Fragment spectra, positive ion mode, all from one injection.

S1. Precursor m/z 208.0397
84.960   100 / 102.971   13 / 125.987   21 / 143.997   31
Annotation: Likely calcium adduct ion: CaC7H10N3O2+. Retention time: 463 s.

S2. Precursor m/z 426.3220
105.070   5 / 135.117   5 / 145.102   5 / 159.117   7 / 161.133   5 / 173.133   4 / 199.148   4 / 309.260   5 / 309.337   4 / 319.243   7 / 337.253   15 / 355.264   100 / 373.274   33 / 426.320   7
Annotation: [M+NH4]+ of C24H40O5, probably Muricholic acid, CC(CCC(=O)O)C1CCC2C3C(O)C(O)C4CC(O)CCC4(C)C3CCC12C. Class: Steroids and steroid derivatives. Retention time: 450 s.
Peak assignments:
  426.320 = precursor
  373.274 = C24H37O3+ (2 H2O + NH3 lost)
  355.264 = C24H35O2+ (H9NO3 lost)
  337.253 = C24H33O+ (H11NO4 lost)
  309.260 = C23H33+
  173.133 = C13H17+
  161.133 = C12H17+
  159.117 = C12H15+
  145.102 = C11H13+
  135.117 = C10H15+
  105.070 = C8H9+
Structure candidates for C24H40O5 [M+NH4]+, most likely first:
  Muricholic acid, CC(CCC(=O)O)C1CCC2C3C(O)C(O)C4CC(O)CCC4(C)C3CCC12C: 0.72
  CC(CCC(=O)O)C1CCC2C3C(O)CC4CC(O)CCC4(C)C3C(O)CC12C: 0.05
  something else: 0.23

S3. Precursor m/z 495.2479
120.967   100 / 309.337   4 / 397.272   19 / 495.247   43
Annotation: Tentative composition C24H41NaO7P+. This ion alone may not settle the call. Some main peaks are unassigned, so the spectrum may be mixed. Retention time: 458 s.

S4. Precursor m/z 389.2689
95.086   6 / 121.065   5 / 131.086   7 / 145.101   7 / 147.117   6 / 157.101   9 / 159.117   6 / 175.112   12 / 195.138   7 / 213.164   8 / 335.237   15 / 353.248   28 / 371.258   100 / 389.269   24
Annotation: Ion formula C24H37O4+; adduct and structure open. Class: Steroids and steroid derivatives. A better scan would help confirm this. Retention time: 450 s.
Peak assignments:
  389.269 = precursor
  371.258 = C24H35O3+ (H2O lost)
  353.248 = C24H33O2+ (2 H2O lost)
  335.237 = C24H31O+ (3 H2O lost)
  213.164 = C16H21+
  195.138 = C12H19O2+
  175.112 = C12H15O+
  159.117 = C12H15+
  157.101 = C12H13+
  147.117 = C11H15+
  145.101 = C11H13+
  131.086 = C10H11+
  121.065 = C8H9O+
  95.086 = C7H11+

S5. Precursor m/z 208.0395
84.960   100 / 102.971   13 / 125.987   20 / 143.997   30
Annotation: Likely calcium adduct ion: CaC7H10N3O2+. Retention time: 457 s.

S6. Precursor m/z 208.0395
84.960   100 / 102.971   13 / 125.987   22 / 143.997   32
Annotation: Likely calcium adduct ion: CaC7H10N3O2+. Retention time: 473 s.

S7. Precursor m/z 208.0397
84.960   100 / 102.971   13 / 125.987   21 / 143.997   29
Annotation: Likely calcium adduct ion: CaC7H10N3O2+. Retention time: 468 s.

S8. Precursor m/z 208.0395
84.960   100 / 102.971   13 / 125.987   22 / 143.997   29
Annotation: Likely calcium adduct ion: CaC7H10N3O2+. Retention time: 479 s.

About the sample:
Organism: Mus musculus
Acquired on: Q Exactive
Time: day 96
Extract: methanol-water (4:1)
Material: feces
Health: healthy
Method: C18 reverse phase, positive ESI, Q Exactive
Treatment: normal chow diet (control)
Dataset: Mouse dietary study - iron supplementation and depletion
